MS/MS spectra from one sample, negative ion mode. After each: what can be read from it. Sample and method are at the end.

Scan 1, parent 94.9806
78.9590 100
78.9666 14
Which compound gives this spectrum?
Likely inorganic or metal-containing ion. It comes off at 19.1 min. CE 40.

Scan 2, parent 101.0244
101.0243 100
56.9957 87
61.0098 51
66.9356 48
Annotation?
The ion is C4H5O3-. The spectrum may be mixed. It comes off at 19.1 min. CE 40.

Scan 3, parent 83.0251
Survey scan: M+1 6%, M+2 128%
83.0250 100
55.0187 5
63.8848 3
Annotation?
The ion is C3H3N2O-. This scan alone may not settle the call. It comes off at 19.1 min. CE 40.

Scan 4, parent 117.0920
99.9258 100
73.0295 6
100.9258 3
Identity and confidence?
Best ion formula, uncertain: C6H13O2-. The spectrum may be mixed. It comes off at 19.1 min. CE 40.

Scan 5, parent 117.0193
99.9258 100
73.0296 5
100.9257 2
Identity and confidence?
The ion is C4H5O4-. The spectrum may be mixed. It comes off at 19.1 min. CE 40.

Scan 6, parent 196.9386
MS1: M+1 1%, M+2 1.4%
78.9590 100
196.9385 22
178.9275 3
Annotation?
Likely Medronic acid, O=P(O)(O)CP(=O)(O)O (CH6O6P2, [M+Na-2H]-). Class: Organic phosphonic acids and derivatives. Another ion of the same compound would help confirm this. It comes off at 19.1 min. CE 40.
Peak formulas, by exact mass: 196.9385: CH4NaO6P2- precursor; 78.9590: O3P- metaphosphate

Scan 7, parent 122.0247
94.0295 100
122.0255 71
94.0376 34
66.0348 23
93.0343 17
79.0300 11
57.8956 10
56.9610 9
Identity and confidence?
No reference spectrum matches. No formula scored well. Losses from the precursor: CO to 94.0295. The spectrum may be mixed. It comes off at 19.1 min. CE 40.

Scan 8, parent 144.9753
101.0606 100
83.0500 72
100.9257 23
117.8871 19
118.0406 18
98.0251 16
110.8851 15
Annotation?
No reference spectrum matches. No formula scored well. The spectrum may be mixed. It comes off at 19.1 min. CE 40.

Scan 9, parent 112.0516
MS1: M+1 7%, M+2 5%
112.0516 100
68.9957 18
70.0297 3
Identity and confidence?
The ion is C4H6N3O-. This scan alone may not settle the call. It comes off at 19.1 min. CE 40.

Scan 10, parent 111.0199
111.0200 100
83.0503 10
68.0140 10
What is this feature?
C4H3N2O2-; most likely C4H4N2O2 as [M-H]-. No structure assigned. The spectrum may be mixed. It comes off at 19.1 min. CE 40.

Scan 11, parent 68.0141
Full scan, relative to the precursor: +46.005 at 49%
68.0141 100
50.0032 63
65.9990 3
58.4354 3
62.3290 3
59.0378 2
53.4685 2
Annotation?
C3H2NO-; most likely C3H3NO as [M-H]-. No structure assigned. It comes off at 19.2 min. CE 40.
Peak formulas, by exact mass: 68.0141: C3H2NO- precursor; 50.0032: C3N-

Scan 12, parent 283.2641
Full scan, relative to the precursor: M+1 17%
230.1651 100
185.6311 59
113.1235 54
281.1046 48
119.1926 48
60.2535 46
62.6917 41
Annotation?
The ion is C18H35O2-. Much of the strong signal is not assigned to this ion. It comes off at 19.2 min. CE 40.

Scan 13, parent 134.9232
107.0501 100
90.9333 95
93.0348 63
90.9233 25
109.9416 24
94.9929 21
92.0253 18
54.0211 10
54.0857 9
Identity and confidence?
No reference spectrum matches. No formula scored well. Losses from the precursor: CO2 to 90.9333. The spectrum may be mixed. It comes off at 19.2 min. CE 40.

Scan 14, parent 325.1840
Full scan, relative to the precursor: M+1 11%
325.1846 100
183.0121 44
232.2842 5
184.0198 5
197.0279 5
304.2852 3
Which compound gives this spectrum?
C18H29O3S-; most likely C18H30O3S as [M-H]-. No structure assigned. Class: Benzene and substituted derivatives. It comes off at 19.2 min. CE 40.
Ranked candidates for C18H30O3S [M-H]-: Dodecylbenzenesulfonic acid, CCCCCCCCCCCCc1ccc(S(=O)(=O)O)cc1: 0.30; 4-dodecan-3-ylbenzenesulfonic acid, CCCCCCCCCC(CC)c1ccc(S(=O)(=O)O)cc1: 0.17; 4-dodecan-2-ylbenzenesulfonic acid, CCCCCCCCCCC(C)c1ccc(S(=O)(=O)O)cc1: 0.04; 3-dodecylbenzenesulfonic acid, CCCCCCCCCCCCc1cccc(S(=O)(=O)O)c1: 0.04; other: 0.45
Peak formulas, by exact mass: 325.1846: C18H29O3S- precursor; 197.0279: C9H9O3S-; 184.0198: C8H8O3S-•; 183.0121: C8H7O3S-

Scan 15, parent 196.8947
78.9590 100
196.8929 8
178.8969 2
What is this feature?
Likely inorganic or metal-containing ion. The spectrum may be mixed. It comes off at 19.2 min. CE 40.

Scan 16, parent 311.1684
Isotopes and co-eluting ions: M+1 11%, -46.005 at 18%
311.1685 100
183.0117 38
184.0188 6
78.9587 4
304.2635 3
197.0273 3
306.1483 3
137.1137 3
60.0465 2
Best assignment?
Best ion formula, uncertain: C17H27O3S-. This spectrum alone may not be enough to confirm it. It comes off at 19.2 min. CE 40.
Peak formulas, by exact mass: 311.1685: C17H27O3S- precursor; 197.0273: C9H9O3S-; 184.0188: C8H8O3S-•; 183.0117: C8H7O3S-

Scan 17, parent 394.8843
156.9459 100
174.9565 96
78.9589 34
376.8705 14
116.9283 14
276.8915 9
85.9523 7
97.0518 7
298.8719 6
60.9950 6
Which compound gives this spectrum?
Likely inorganic or metal-containing ion. It comes off at 19.2 min. CE 40.

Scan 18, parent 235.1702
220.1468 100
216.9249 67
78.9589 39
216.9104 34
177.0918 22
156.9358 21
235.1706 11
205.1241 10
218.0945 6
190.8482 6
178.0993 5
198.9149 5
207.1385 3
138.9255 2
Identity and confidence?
C15H23O2-; most likely C15H24O2 as [M-H]-. No structure assigned. The spectrum may be mixed. It comes off at 19.2 min. CE 40.

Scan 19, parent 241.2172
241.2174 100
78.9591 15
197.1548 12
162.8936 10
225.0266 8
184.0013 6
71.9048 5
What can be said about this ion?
C15H29O2-; most likely C15H30O2 as [M-H]-. No structure assigned. It comes off at 19.2 min. CE 40.

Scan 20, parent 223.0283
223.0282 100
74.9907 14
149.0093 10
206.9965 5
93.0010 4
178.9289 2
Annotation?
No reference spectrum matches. Formula candidates: C7H11O6S- (74% of fragment height). It comes off at 19.2 min. CE 40.

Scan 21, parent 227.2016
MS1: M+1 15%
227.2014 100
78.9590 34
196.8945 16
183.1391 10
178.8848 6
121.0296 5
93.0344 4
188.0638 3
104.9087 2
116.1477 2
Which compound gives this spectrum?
Best ion formula, uncertain: C14H27O2-. It comes off at 19.2 min. CE 40.

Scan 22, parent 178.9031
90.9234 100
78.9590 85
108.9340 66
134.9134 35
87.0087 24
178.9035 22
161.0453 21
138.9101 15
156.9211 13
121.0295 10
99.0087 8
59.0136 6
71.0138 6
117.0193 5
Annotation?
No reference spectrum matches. No formula scored well. Losses from the precursor: CO2 to 134.9134. The spectrum may be mixed. It comes off at 19.2 min. CE 40.

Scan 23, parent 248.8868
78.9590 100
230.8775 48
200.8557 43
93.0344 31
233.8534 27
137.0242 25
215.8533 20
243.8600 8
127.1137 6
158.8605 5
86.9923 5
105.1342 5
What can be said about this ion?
Likely inorganic or metal-containing ion. The spectrum may be mixed. It comes off at 19.2 min. CE 40.

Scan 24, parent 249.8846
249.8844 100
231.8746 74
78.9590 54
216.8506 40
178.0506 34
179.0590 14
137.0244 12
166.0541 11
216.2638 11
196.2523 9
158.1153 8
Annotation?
Likely inorganic or metal-containing ion. The spectrum may be mixed. It comes off at 19.2 min. CE 40.

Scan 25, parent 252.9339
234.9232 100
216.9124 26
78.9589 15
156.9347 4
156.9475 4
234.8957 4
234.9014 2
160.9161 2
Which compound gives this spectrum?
Likely inorganic or metal-containing ion. It comes off at 19.2 min. CE 40.

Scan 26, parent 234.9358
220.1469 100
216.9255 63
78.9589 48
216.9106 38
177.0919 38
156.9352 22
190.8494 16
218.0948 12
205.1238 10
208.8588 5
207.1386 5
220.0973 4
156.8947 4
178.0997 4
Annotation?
Likely inorganic or metal-containing ion. The spectrum may be mixed. It comes off at 19.3 min. CE 40.

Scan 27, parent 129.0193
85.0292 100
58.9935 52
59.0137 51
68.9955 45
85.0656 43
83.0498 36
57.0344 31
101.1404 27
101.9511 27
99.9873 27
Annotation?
The ion is C5H5O4-. The spectrum may be mixed. It comes off at 19.3 min. CE 40.

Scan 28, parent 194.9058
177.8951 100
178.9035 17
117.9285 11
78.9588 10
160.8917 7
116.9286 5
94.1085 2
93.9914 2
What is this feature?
Likely inorganic or metal-containing ion. It comes off at 19.3 min. CE 40.

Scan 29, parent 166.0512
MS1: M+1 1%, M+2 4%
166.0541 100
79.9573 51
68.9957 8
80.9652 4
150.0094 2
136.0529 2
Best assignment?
C5H12NO3S-; most likely C5H13NO3S as [M-H]-. No structure assigned. Class: Organic sulfonic acids and derivatives. It comes off at 19.3 min. CE 40.
Ranked candidates for C5H13NO3S [M-H]-: 5-aminopentane-1-sulfonic acid, NCCCCCS(=O)(=O)O: 0.05; 2-(propylamino)ethanesulfonic acid, CCCNCCS(=O)(=O)O: 0.05; 2-methyl-1-(methylamino)propane-1-sulfonic acid, CNC(C(C)C)S(=O)(=O)O: 0.04; 3-amino-2-methylbutane-2-sulfonic acid, CC(N)C(C)(C)S(=O)(=O)O: 0.04; other: 0.82
Peak formulas, by exact mass: 166.0541: C5H12NO3S- precursor; 80.9652: HO3S-

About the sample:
Instrument: Thermo Q Exactive HF-X Orbitrap
Sample metadata: run type: pooled QC; method: data-dependent MS/MS, negative mode; chromatography: HILIC; SeQuant ZIC- pHILIC (150 x 2.1mm,5um); material: Brain
Data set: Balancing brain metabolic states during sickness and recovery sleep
